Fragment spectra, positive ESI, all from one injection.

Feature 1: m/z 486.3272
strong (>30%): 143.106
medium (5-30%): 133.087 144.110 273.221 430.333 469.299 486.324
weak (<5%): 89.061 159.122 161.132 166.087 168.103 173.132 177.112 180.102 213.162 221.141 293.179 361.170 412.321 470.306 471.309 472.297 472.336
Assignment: [M+NH4]+ of C22H44O10; best candidate, uncertain: CCCCCC(=O)OCCOCCOCCOCCOCCOCCOCCOCCO. (p = 0.56). Retention time: 257 s.
Fragment ions: 143.106 = C8H15O2+; 469.299 = C22H45O10+ (loss of NH3); 486.324 = precursor
Candidates for C22H44O10 [M+NH4]+, with the chance of each: CCCCCC(=O)OCCOCCOCCOCCOCCOCCOCCOCCO: 0.56; other: 0.44

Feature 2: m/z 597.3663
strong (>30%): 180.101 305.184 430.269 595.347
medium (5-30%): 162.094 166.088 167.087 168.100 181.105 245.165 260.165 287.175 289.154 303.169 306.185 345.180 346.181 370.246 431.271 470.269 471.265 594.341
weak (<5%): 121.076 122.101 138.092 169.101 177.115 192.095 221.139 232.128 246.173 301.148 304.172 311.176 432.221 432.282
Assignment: [M+H]+ of C33H48N4O6; best candidate, uncertain: Stercobilinogen, CCC1C(=O)NC(Cc2[nH]c(Cc3[nH]c(CC4NC(=O)C(C)C4CC)c(C)c3CCC(=O)O)c(CCC(=O)O)c2C)C1C. (p = 0.69). Retention time: 259 s.
Fragment ions: 138.092 = C8H12NO+; 168.100 = C9H14NO2+; 180.101 = C10H14NO2+; 232.128 = C9H18N3O4+; 245.165 = C15H21N2O+; 287.175 = C17H23N2O2+; 289.154 = C16H21N2O3+; 303.169 = C17H23N2O3+; 305.184 = C17H25N2O3+; 345.180 = C19H25N2O4+; 370.246 = C22H32N3O2+; 430.269 = C24H36N3O4+; 432.282 = C24H38N3O4+; 470.269 = C31H36NO3+
Candidates for C33H48N4O6 [M+H]+, with the chance of each: Stercobilinogen, CCC1C(=O)NC(Cc2[nH]c(Cc3[nH]c(CC4NC(=O)C(C)C4CC)c(C)c3CCC(=O)O)c(CCC(=O)O)c2C)C1C: 0.69; other: 0.31

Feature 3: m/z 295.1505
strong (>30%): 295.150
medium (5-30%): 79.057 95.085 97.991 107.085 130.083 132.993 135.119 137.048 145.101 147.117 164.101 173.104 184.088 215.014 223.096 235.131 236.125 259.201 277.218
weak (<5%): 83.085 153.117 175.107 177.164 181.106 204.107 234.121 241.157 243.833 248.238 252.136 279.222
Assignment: Best ion formula, uncertain: C14H24NaO5+. Retention time: 262 s.

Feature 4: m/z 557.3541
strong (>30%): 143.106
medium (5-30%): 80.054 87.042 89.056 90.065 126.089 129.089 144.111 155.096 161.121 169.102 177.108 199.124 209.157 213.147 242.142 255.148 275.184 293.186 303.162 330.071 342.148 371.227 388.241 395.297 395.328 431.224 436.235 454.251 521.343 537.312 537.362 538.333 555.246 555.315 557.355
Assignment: Best ion formula, uncertain: C26H53O12+. A better scan would help confirm this. (p = 0.89). Retention time: 262 s.
Fragment ions: 143.106 = C8H15O2+; 213.147 = C12H21O3+; 275.184 = C14H27O5+; 371.227 = C16H35O9+; 395.297 = C20H43O7+; 557.355 = precursor

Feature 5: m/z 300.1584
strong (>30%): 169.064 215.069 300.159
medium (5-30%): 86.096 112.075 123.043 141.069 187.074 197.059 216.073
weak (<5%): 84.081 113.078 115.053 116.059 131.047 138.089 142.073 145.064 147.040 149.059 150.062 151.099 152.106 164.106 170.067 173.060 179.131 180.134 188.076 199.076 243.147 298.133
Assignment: [M+H]+ of C18H21NO3; best candidate, uncertain: O=C(C=CC=CC=Cc1ccc(O)c(O)c1)N1CCCCC1. (p = 0.66). Retention time: 257 s.
Fragment ions: 84.081 = C5H10N+; 86.096 = C5H12N+; 112.075 = C6H10NO+; 115.053 = C9H7+; 123.043 = C7H7O2+; 141.069 = C11H9+; 149.059 = C9H9O2+; 152.106 = C9H14NO+; 164.106 = C10H14NO+; 169.064 = C12H9O+; 173.060 = C11H9O2+; 179.131 = C11H17NO+•; 187.074 = C12H11O2+; 197.059 = C13H9O2+; 215.069 = C13H11O3+ (loss of C5H11N); 300.159 = precursor
Candidates for C18H21NO3 [M+H]+, with the chance of each: O=C(C=CC=CC=Cc1ccc(O)c(O)c1)N1CCCCC1: 0.66; other: 0.34

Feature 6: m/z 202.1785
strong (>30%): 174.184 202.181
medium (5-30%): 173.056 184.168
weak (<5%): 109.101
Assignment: Best ion formula, uncertain: C11H24NO2+. A better scan would help confirm this. (p = 0.69). Retention time: 263 s.
Fragment ions: 109.101 = C8H13+ (loss of C3H11NO2); 174.184 = C10H24NO+ (loss of CO); 184.168 = C11H22NO+ (loss of H2O); 202.181 = precursor

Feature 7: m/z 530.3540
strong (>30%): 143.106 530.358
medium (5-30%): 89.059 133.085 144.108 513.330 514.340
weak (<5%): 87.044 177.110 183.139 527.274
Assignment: C24H52NO11+; most likely C24H48O11 as [M+NH4]+. No structure assigned. Likely class: Fatty Acyls. A better scan would help confirm this. (p = 0.91). Retention time: 259 s.
Fragment ions: 89.059 = C4H9O2+; 133.085 = C6H13O3+; 143.106 = C8H15O2+
Candidates for C24H48O11 [M+NH4]+, with the chance of each: CCCCCC(=O)OCCOCCOCCOCCOCCOCCOCCOCCOCCO: 0.39; CCC(C)CC(=O)OCCOCCOCCOCCOCCOCCOCCOCCOCCO (in silico): 0.06; other: 0.55

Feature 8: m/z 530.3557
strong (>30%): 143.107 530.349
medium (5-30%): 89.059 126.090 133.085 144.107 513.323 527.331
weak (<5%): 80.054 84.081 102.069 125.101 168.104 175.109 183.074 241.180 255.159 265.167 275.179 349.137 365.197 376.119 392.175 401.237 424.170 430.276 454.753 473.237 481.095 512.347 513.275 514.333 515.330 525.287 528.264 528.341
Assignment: [M+NH4]+ of C24H48O11; best candidate, uncertain: CCCCCC(=O)OCCOCCOCCOCCOCCOCCOCCOCCOCCO. (p = 0.67). Retention time: 260 s.
Fragment ions: 89.059 = C4H9O2+; 133.085 = C6H13O3+; 143.107 = C8H15O2+; 513.323 = C24H49O11+ (loss of NH3); 530.349 = precursor
Candidates for C24H48O11 [M+NH4]+, with the chance of each: CCCCCC(=O)OCCOCCOCCOCCOCCOCCOCCOCCOCCO: 0.67; other: 0.33

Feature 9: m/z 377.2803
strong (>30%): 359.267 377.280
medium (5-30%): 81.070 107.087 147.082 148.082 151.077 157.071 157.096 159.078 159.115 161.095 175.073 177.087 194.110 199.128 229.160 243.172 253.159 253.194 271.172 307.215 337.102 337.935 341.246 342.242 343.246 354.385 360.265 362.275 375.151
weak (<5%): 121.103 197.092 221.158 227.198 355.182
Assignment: Best ion formula, uncertain: C22H37N2O3+. Retention time: 260 s.

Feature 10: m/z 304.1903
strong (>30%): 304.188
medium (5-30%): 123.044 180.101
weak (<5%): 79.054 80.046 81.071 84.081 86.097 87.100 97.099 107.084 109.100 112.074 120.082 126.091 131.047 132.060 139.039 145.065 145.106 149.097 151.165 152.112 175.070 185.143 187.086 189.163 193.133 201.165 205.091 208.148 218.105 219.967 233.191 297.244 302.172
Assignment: Best ion formula, uncertain: C18H26NO3+. (p = 0.83). Retention time: 263 s.
Fragment ions: 79.054 = C6H7+; 84.081 = C5H10N+; 86.097 = C5H12N+; 107.084 = C8H11+; 109.100 = C8H13+; 123.044 = C7H7O2+; 126.091 = C7H12NO+; 139.039 = C7H7O3+; 145.065 = C10H9O+; 180.101 = C10H14NO2+; 189.163 = C14H21+; 304.188 = precursor

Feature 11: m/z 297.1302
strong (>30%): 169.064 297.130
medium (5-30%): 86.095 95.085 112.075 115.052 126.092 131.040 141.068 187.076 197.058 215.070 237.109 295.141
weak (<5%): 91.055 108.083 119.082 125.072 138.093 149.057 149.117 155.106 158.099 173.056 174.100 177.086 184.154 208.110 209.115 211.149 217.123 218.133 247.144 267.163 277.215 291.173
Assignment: Losses from the precursor: C2H4O2 to 237.109. By mass alone: 155.106 C9H15O2+, 149.117 C7H17O3+, 112.075 C6H10NO+, 95.085 C7H11+. Retention time: 257 s.

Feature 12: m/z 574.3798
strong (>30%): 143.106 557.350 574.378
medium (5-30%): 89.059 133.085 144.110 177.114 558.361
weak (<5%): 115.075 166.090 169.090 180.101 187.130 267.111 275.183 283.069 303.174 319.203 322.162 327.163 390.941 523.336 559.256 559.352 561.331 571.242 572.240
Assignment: [M+NH4]+ of C26H52O12; best candidate, uncertain: CCCCCC(=O)OCCOCCOCCOCCOCCOCCOCCOCCOCCOCCO. (p = 0.68). Retention time: 260 s.
Fragment ions: 89.059 = C4H9O2+; 133.085 = C6H13O3+; 143.106 = C8H15O2+; 180.101 = C10H14NO2+; 557.350 = C26H53O12+ (loss of NH3); 574.378 = precursor
Candidates for C26H52O12 [M+NH4]+, with the chance of each: CCCCCC(=O)OCCOCCOCCOCCOCCOCCOCCOCCOCCOCCO: 0.68; CCC(C)(C)C(=O)OCCOCCOCCOCCOCCOCCOCCOCCOCCOCCO: 0.04; other: 0.28

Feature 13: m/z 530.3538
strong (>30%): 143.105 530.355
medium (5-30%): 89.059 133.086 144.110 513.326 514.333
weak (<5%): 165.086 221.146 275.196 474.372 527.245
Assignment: [M+NH4]+ of C24H48O11; best candidate, uncertain: CCCCCC(=O)OCCOCCOCCOCCOCCOCCOCCOCCOCCO. Likely class: Fatty Acyls. (p = 0.69). Retention time: 258 s.
Fragment ions: 89.059 = C4H9O2+; 133.086 = C6H13O3+; 143.105 = C8H15O2+; 513.326 = C24H49O11+ (loss of NH3); 530.355 = precursor
Candidates for C24H48O11 [M+NH4]+, with the chance of each: CCCCCC(=O)OCCOCCOCCOCCOCCOCCOCCOCCOCCO: 0.69; other: 0.31

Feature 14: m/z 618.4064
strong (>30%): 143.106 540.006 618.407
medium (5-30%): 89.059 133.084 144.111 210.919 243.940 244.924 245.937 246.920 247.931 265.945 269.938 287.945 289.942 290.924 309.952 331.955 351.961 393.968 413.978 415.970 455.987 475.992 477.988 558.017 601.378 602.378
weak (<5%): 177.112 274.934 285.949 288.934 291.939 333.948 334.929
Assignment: Losses from the precursor: NH3 to 601.378. By mass alone: 143.106 C8H15O2+, 89.059 C4H9O2+. Retention time: 263 s.

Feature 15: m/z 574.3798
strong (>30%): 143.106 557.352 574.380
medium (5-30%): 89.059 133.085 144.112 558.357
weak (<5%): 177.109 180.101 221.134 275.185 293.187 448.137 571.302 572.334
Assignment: [M+NH4]+ of C26H52O12; best candidate, uncertain: CCCCCC(=O)OCCOCCOCCOCCOCCOCCOCCOCCOCCOCCO. Likely class: Fatty Acyls. (p = 0.70). Retention time: 261 s.
Fragment ions: 89.059 = C4H9O2+; 133.085 = C6H13O3+; 143.106 = C8H15O2+; 557.352 = C26H53O12+ (loss of NH3); 574.380 = precursor
Candidates for C26H52O12 [M+NH4]+, with the chance of each: CCCCCC(=O)OCCOCCOCCOCCOCCOCCOCCOCCOCCOCCO: 0.70; CCC(C)(C)C(=O)OCCOCCOCCOCCOCCOCCOCCOCCOCCOCCO: 0.04; other: 0.26

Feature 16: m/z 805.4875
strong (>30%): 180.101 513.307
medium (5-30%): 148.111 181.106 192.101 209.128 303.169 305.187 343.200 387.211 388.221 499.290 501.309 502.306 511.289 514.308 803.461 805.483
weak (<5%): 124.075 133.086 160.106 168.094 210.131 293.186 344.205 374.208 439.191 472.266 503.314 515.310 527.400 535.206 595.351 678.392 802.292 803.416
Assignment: Best ion formula, uncertain: C48H69O10+. A better scan would help confirm this. Retention time: 263 s.

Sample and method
Species: Homo sapiens
MS platform: maXis
Study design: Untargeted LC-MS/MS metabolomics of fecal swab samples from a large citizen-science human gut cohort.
Clinical group: unhealthy (not otherwise specified)
Extract: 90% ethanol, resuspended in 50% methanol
Material: feces
Title: AmericanGut3K dataset
Tags: Fecal
